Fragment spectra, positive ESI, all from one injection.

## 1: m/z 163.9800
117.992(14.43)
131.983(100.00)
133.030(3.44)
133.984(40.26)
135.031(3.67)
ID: Likely inorganic or metal-containing ion. A better scan would help confirm this. Confidence 0.78. Eluted at 916 s.

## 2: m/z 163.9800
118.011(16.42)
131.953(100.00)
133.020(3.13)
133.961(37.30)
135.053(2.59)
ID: Likely inorganic or metal-containing ion. A better scan would help confirm this. Confidence 0.78. Eluted at 917 s.

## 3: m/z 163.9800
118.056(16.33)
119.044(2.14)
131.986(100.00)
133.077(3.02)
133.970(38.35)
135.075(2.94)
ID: Likely inorganic or metal-containing ion. A better scan would help confirm this. Confidence 0.78. Eluted at 918 s.

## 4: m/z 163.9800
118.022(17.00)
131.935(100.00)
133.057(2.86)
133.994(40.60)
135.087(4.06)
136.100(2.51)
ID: Likely inorganic or metal-containing ion. A better scan would help confirm this. Confidence 0.78. Eluted at 919 s.

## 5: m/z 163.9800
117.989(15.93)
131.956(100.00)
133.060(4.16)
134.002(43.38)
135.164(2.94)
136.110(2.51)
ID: Likely inorganic or metal-containing ion. A better scan would help confirm this. Confidence 0.78. Eluted at 920 s.

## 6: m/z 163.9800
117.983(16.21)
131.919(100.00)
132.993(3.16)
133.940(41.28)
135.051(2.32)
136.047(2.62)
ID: Likely inorganic or metal-containing ion. A better scan would help confirm this. Confidence 0.78. Eluted at 921 s.

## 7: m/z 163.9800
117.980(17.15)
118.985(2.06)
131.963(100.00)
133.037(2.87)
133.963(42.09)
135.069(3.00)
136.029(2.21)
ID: Likely inorganic or metal-containing ion. A better scan would help confirm this. Confidence 0.78. Eluted at 922 s.

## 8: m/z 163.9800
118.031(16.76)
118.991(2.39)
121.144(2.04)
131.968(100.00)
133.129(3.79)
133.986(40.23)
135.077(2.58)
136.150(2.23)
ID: Likely inorganic or metal-containing ion. A better scan would help confirm this. Confidence 0.78. Eluted at 923 s.

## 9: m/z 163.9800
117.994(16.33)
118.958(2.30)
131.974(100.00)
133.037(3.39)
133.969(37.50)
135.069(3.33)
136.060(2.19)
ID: Likely inorganic or metal-containing ion. A better scan would help confirm this. Confidence 0.78. Eluted at 924 s.

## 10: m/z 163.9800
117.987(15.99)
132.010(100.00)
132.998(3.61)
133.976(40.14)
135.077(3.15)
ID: Likely inorganic or metal-containing ion. A better scan would help confirm this. Confidence 0.78. Eluted at 925 s.

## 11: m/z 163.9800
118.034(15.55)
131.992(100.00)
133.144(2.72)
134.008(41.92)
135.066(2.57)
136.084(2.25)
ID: Likely inorganic or metal-containing ion. A better scan would help confirm this. Confidence 0.78. Eluted at 926 s.

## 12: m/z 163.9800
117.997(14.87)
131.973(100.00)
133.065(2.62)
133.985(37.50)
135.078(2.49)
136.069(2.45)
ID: Likely inorganic or metal-containing ion. A better scan would help confirm this. Confidence 0.78. Eluted at 927 s.

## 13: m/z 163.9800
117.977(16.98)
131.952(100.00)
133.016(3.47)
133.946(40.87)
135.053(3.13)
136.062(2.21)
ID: Likely inorganic or metal-containing ion. A better scan would help confirm this. Confidence 0.78. Eluted at 928 s.

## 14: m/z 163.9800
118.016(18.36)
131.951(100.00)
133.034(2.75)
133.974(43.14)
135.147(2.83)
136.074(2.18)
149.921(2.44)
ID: Probably not a sample metabolite as such: iron adduct ion, FeC6H6NO+. A better scan would help confirm this. Confidence 0.89. Eluted at 929 s.

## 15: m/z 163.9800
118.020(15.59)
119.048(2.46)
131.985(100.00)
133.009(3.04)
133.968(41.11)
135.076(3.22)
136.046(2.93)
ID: Likely inorganic or metal-containing ion. A better scan would help confirm this. Confidence 0.78. Eluted at 930 s.

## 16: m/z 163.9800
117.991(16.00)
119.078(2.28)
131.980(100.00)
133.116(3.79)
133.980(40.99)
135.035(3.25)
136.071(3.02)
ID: Likely inorganic or metal-containing ion. A better scan would help confirm this. Confidence 0.78. Eluted at 931 s.

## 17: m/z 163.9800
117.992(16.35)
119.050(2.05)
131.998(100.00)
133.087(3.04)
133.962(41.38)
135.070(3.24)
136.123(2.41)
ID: Likely inorganic or metal-containing ion. A better scan would help confirm this. Confidence 0.78. Eluted at 932 s.

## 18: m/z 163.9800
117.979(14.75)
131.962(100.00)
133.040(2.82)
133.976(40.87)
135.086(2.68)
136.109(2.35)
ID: Likely inorganic or metal-containing ion. A better scan would help confirm this. Confidence 0.78. Eluted at 933 s.

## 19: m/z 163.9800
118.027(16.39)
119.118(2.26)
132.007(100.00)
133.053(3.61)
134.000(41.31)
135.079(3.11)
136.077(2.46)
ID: Likely inorganic or metal-containing ion. A better scan would help confirm this. Confidence 0.78. Eluted at 934 s.

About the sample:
Organism: Homo sapiens
Acquired on: LTQ Orbitrap Velos (Thermo Scientific)
Study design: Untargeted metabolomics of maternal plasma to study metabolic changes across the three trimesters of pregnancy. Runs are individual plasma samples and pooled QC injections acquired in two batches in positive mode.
Material: maternal plasma
Dataset: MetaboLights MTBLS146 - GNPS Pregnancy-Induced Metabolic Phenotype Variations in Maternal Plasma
